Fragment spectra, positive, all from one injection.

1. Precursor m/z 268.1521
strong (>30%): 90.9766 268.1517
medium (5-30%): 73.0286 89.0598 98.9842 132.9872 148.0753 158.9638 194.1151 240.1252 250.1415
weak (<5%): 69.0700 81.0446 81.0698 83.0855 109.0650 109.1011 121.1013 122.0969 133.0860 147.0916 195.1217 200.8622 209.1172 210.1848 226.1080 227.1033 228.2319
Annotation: Low-mass fragments fit 89.0598 C4H9O2+, 73.0286 C3H5O2+. It comes off at 12.0 min.

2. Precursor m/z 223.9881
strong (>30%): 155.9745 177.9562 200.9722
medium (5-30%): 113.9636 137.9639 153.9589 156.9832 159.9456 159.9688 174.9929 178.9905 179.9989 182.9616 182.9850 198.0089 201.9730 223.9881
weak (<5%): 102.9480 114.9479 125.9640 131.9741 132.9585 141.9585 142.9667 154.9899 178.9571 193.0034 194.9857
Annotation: Likely inorganic or metal-containing ion. It comes off at 12.0 min.

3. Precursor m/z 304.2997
strong (>30%): 91.0541 [C7H7+] 304.2995 [C21H38N+ (precursor)]
medium (5-30%): 58.0654 [C3H8N+] 90.9766 113.0596 212.2370 [C14H30N+]
weak (<5%): 69.0334 81.0699 92.0574 95.0854 114.0629 136.1119 137.1323 167.9934 185.1170 213.2403 215.1276
Annotation: [M]+ of C21H38N; a weak lead is Benzododecinium, CCCCCCCCCCCC[N+](C)(C)Cc1ccccc1 or something close to it. It comes off at 12.1 min.
Structure candidates for C21H38N [M]+, most likely first: 0.70 Benzododecinium, CCCCCCCCCCCC[N+](C)(C)Cc1ccccc1; 0.30 other

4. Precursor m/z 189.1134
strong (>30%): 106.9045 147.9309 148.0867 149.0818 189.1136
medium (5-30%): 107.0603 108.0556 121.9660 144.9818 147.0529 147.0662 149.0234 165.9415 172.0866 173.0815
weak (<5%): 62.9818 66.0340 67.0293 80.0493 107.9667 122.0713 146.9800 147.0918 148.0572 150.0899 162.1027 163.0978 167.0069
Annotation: The ion is C10H13N4+. It comes off at 12.0 min.

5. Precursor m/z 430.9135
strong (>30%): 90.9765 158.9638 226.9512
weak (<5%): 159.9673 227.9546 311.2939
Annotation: Probably not a sample metabolite as such: salt cluster ion, C6H6O12Na7+. It comes off at 12.1 min.

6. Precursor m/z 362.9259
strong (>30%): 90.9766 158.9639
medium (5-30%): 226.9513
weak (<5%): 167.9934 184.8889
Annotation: Likely inorganic or metal-containing ion. It comes off at 12.1 min.

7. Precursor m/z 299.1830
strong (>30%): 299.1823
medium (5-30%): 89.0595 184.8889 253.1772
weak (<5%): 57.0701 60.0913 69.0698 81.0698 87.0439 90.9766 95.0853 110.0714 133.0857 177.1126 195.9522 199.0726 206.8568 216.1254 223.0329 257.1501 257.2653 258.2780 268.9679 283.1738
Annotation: Losses from the precursor: CH2O2 to 253.1772. Low-mass fragments fit 133.0857 C6H13O3+, 110.0714 C5H8N3+, 95.0853 C7H11+, 89.0595 C4H9O2+, 87.0439 C4H7O2+, 81.0698 C6H9+, 69.0698 C5H9+, 57.0701 C4H9+. Commonly read as 133.0857 (polyethylene glycol unit), 89.0595 (polyethylene glycol unit), though other structures fit. It comes off at 12.0 min.

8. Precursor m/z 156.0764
strong (>30%): 58.0654 [C3H8N+] 110.0712 [C5H8N3+] 114.0912
medium (5-30%): 56.0498 [C3H6N+] 59.0606 [C2H7N2+] 60.0446 [C2H6NO+] 69.0447 [C3H5N2+] 69.0699 [C5H9+] 72.0807 [C4H10N+] 73.0760 [C3H9N2+] 97.0649 97.0760 [C5H9N2+] 97.1011 98.0473 98.0601 [C5H8NO+] 98.0963 109.0760 111.0917 113.0709 [C5H9N2O+] 113.1073 114.0165 114.0661 [C4H8N3O+] 114.1025 114.1278 115.9640 116.0760 139.0741 156.0780 [C6H10N3O2+ (precursor)]
Annotation: Ion C6H10N3O2+, likely [M+H]+ of C6H9N3O2; structure open. It comes off at 12.0 min.
Structure candidates for C6H9N3O2 [M+H]+, most likely first: 0.14 histidine, NC(Cc1c[nH]cn1)C(=O)O; 0.86 other

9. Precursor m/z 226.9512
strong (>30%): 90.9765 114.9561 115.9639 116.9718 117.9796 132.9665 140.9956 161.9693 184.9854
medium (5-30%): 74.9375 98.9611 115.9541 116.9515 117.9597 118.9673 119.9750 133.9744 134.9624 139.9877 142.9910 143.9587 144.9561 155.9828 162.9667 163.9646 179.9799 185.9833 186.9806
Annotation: Likely inorganic or metal-containing ion. It comes off at 12.1 min.

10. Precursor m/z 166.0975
strong (>30%): 124.0868 [C6H10N3+] 125.0820 166.0970 [C8H12N3O+ (precursor)]
medium (5-30%): 83.0603 [C4H7N2+] 125.0709 [C6H9N2O+] 125.0902 148.0867 [C8H10N3+] 149.0706 [C8H9N2O+] 149.0821
weak (<5%): 56.0498 59.0606 [C2H7N2+] 67.0291 83.0239 84.0443 [C4H6NO+] 84.0554 84.0635 85.0396 97.0760 107.0603 109.0760 111.0916 122.0712 123.0915 124.0512 126.0660 138.1022 142.9668 150.1025
Annotation: Ion C8H12N3O+, likely [M+H]+ of C8H11N3O; structure open. It comes off at 12.0 min.
Structure candidates for C8H11N3O [M+H]+, most likely first: 0.09 N-(2,5-dimethylpyrimidin-4-yl)acetamide, CC(=O)Nc1nc(C)ncc1C (in silico); 0.04 CC(=O)Nc1cnc(C)nc1C (in silico); 0.04 CC(=O)Nc1nc(C)cnc1C (in silico); 0.83 other

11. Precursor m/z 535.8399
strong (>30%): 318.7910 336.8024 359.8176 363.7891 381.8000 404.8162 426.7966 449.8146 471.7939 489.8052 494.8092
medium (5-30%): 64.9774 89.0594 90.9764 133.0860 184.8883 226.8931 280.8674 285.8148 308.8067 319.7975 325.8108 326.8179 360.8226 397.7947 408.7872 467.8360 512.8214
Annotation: Likely inorganic or metal-containing ion. It comes off at 12.0 min.

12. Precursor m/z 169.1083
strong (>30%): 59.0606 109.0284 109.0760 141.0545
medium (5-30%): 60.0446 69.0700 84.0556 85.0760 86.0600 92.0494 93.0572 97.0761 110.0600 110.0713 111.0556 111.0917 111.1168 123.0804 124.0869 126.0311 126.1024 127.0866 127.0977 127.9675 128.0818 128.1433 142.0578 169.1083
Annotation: The ion is C7H13N4O+. Another ion of the same compound would help confirm this. It comes off at 12.1 min.

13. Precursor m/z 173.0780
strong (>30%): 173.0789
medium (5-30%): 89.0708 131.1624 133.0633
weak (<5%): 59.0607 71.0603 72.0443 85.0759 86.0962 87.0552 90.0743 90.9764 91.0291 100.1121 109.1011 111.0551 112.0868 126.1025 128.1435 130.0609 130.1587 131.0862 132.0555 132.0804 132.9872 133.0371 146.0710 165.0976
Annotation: Low-mass fragments fit 112.0868 C5H10N3+, 111.0551 C5H7N2O+, 91.0291 C5H3N2+, 71.0603 C3H7N2+. It comes off at 12.0 min.

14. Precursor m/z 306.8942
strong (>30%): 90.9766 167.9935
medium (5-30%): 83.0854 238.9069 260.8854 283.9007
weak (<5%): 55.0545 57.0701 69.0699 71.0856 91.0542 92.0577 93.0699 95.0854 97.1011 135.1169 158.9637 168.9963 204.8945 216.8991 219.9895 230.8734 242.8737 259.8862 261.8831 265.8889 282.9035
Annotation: Likely inorganic or metal-containing ion. This scan alone may not settle the call. It comes off at 12.1 min.

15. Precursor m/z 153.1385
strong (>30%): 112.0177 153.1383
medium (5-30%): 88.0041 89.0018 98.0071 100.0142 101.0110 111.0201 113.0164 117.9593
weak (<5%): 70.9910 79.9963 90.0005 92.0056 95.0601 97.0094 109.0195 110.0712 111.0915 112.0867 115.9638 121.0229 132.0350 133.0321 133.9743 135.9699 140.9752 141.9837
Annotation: The ion is C9H17N2+. This scan alone may not settle the call. Much of the strong signal is not assigned to this ion. It comes off at 12.1 min.

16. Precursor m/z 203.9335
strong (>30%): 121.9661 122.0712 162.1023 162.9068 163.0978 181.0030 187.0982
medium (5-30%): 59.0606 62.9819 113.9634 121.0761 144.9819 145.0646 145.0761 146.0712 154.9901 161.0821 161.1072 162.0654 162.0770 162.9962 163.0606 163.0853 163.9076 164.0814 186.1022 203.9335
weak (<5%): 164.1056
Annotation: No annotation. It comes off at 12.1 min.

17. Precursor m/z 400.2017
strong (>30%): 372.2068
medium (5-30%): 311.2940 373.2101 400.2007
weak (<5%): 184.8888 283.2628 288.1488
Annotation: Candidate ion formulas, none certain: C25H26N3O2+, score 0.39. Losses from the precursor: CO to 372.2068. It comes off at 12.1 min.

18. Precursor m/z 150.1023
strong (>30%): 150.1023 [C8H12N3+ (precursor)]
medium (5-30%): 87.0040 109.0760 [C6H9N2+] 110.0199 110.0712 [C5H8N3+] 110.0838 111.0791 133.0759 [C8H9N2+]
weak (<5%): 67.0291 [C3H3N2+] 68.0495 [C4H6N+] 69.0447 [C3H5N2+] 77.9985 83.0603 [C4H7N2+] 86.0062 96.0092 98.0135 105.0334 107.0602 [C6H7N2+] 108.0557 [C5H6N3+] 109.0222 110.0599 111.0872 113.9636 122.0710 [C6H8N3+] 122.0964 123.0915 [C7H11N2+] 131.9741 134.0709 [C7H8N3+]
Annotation: Ion formula probably C8H12N3+. It comes off at 12.1 min.

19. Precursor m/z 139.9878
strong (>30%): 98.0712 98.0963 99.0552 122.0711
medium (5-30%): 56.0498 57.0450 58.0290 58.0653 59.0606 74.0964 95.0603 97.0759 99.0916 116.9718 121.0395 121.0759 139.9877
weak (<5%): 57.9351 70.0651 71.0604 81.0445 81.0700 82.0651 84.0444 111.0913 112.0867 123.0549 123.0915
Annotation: Unknown. It comes off at 12.0 min.

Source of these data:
Source given for the study: built environment
Acquired on: Q Exactive
Sample metadata: extract: 50% ethanol; setting: office building; method: C18 positive ESI Q Exactive Plus; surface location: floor_addIfOfficeOrLab; material: linoleum surface swab
Project: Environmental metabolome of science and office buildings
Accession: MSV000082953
